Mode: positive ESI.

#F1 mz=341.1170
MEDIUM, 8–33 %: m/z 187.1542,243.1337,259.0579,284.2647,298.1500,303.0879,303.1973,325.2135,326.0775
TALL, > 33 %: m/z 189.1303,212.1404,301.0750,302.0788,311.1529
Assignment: No confident match or formula. Elutes at 4.8 min.

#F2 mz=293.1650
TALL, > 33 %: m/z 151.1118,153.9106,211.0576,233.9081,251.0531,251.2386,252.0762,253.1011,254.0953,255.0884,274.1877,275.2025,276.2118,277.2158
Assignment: No confident match or formula. Elutes at 4.8 min.

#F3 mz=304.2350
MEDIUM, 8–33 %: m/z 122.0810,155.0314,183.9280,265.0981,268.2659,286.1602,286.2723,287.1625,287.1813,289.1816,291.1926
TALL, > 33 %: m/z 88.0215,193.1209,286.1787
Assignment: No confident match or formula. Elutes at 4.8 min.

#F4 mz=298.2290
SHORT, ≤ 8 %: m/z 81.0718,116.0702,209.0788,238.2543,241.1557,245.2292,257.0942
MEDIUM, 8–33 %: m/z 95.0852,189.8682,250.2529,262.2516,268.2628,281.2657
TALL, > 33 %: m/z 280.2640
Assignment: Precursor loses HCl to 262.2516. Low-mass fragments fit 95.0852 C7H11+. Elutes at 4.8 min.

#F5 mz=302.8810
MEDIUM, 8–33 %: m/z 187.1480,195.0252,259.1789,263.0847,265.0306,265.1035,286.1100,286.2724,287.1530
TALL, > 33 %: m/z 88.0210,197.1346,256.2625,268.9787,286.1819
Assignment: Not annotated. Elutes at 4.8 min.

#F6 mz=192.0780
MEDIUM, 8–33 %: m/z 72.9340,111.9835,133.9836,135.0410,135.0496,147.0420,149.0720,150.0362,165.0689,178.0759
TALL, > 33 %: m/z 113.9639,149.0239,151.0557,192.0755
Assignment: Precursor loses HNCO to 149.0720. Elutes at 4.9 min.

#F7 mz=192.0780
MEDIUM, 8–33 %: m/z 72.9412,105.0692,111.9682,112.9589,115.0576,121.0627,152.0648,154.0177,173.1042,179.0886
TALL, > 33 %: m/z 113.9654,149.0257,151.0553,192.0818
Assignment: Ion formula probably C9H10N3O2+. This scan alone may not settle the call. Some main peaks are unassigned, so the spectrum may be mixed. Elutes at 4.9 min.

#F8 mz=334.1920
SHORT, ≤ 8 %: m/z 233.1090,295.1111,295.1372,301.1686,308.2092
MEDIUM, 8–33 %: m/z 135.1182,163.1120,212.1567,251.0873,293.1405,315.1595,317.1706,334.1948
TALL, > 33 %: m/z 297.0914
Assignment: Low-mass fragments fit 163.1120 C11H15O+. Elutes at 4.9 min.

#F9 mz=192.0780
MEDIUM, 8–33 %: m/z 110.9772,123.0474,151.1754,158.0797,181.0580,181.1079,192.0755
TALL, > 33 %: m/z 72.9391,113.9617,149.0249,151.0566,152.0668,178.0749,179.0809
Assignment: Ion formula probably C9H10N3O2+. This scan alone may not settle the call. Some main peaks are unassigned, so the spectrum may be mixed. Elutes at 4.9 min.

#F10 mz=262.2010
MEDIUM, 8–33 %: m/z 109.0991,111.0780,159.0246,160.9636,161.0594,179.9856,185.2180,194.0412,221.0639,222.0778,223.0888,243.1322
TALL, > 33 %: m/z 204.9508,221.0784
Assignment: No annotation. Elutes at 4.9 min.

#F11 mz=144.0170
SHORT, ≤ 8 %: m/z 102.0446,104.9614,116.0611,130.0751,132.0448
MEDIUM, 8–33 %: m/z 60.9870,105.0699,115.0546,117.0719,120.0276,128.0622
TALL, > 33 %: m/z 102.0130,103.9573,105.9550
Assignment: Unknown. Elutes at 4.9 min.

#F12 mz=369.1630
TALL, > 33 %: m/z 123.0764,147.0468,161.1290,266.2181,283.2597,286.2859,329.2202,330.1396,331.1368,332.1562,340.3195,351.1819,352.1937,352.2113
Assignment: Low-mass fragments fit 161.1290 C7H17N2O2+. Elutes at 4.9 min.

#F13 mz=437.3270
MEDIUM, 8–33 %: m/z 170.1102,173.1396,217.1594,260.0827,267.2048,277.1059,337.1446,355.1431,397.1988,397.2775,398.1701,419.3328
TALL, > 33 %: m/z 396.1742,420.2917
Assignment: Low-mass fragments fit 173.1396 C7H17N4O+. Elutes at 4.9 min.

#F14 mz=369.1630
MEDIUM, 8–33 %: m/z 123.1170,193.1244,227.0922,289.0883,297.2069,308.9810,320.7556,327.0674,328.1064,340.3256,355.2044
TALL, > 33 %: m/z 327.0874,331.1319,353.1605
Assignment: Low-mass fragments fit 123.1170 C9H15+. Elutes at 4.9 min.

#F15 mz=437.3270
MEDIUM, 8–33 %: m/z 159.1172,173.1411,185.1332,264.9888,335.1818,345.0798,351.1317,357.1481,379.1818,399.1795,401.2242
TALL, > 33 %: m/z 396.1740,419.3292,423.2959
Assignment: Low-mass fragments fit 159.1172 C12H15+. Elutes at 4.9 min.

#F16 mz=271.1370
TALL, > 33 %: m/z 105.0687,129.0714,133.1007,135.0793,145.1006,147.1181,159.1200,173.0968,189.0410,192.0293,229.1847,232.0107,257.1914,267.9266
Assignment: Ion formula probably C14H23O3S+. This scan alone may not settle the call. Elutes at 5.0 min.

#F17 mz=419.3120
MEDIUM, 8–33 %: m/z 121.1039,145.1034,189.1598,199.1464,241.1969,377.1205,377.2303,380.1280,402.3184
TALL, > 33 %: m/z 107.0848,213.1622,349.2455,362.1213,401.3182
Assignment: Not annotated. Elutes at 5.0 min.

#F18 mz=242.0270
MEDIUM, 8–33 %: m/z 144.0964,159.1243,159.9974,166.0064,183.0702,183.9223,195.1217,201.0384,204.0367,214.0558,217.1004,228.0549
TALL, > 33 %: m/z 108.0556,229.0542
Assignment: No confident match or formula. Elutes at 5.0 min.

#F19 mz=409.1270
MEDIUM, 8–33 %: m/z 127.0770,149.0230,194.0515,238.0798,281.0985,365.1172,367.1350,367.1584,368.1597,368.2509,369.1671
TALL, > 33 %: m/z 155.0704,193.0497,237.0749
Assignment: Ion formula probably C21H22NaO7+. This scan alone may not settle the call. Elutes at 5.0 min.
Annotated peaks: 149.0230 C8H5O3+ | 155.0704 C8H11O3+ | 193.0497 C10H9O4+ | 237.0749 C10H14NaO5+

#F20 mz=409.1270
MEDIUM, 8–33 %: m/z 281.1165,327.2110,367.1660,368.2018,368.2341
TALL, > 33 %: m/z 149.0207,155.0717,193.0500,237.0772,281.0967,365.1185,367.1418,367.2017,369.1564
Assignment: Ion formula probably C21H22NaO7+. Elutes at 5.1 min.

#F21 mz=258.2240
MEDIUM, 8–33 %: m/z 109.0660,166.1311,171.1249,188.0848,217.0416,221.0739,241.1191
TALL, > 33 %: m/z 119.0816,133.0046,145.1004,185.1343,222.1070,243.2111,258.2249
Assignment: No confident match or formula. Elutes at 5.1 min.

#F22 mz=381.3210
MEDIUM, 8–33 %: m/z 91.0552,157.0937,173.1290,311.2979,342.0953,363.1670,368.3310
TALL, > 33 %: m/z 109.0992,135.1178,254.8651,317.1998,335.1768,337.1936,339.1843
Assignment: Low-mass fragments fit 173.1290 C8H17N2O2+, 135.1178 C10H15+, 91.0552 C7H7+. Commonly read as 91.0552 (benzyl or tropylium), though other structures fit. Elutes at 5.1 min.

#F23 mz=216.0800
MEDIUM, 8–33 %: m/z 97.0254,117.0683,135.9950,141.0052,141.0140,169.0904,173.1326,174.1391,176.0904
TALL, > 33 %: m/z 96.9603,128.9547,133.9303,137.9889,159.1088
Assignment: Unknown. Elutes at 5.1 min.

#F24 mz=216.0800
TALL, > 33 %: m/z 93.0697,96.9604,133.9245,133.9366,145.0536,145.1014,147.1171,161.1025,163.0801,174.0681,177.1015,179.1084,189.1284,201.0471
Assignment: Low-mass fragments fit 93.0697 C7H9+. Elutes at 5.1 min.

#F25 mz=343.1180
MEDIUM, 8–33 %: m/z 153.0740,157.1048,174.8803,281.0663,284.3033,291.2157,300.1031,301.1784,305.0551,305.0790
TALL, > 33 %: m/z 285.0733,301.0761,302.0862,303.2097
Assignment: No annotation. Elutes at 5.2 min.

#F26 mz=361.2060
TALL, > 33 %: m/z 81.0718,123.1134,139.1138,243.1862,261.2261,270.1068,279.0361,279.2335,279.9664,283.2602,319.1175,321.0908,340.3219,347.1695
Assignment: Not annotated. Elutes at 5.2 min.

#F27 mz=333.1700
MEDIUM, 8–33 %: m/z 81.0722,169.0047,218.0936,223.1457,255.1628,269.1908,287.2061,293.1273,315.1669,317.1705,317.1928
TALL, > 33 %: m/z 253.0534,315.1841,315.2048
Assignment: Ion formula probably C19H25O5+. The call may need more than this one scan. Elutes at 5.2 min.

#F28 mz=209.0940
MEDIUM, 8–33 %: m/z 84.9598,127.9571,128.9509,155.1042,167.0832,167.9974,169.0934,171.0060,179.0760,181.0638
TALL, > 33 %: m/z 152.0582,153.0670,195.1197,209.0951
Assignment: Precursor loses C2H4 to 181.0638, C2H2O to 167.0832. Elutes at 5.2 min.

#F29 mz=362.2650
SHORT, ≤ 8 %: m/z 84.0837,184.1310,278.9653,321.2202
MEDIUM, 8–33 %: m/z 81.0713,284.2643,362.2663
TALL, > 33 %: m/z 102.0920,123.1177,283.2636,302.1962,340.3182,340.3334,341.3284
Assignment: Low-mass fragments fit 123.1177 C9H15+, 102.0920 C5H12NO+. Elutes at 5.3 min.

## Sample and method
Organism or sample type: Lecanicillium psalliotae
Acquired on: Xevo TQ MS
This injection: strain: H35; medium: brown rice
Study: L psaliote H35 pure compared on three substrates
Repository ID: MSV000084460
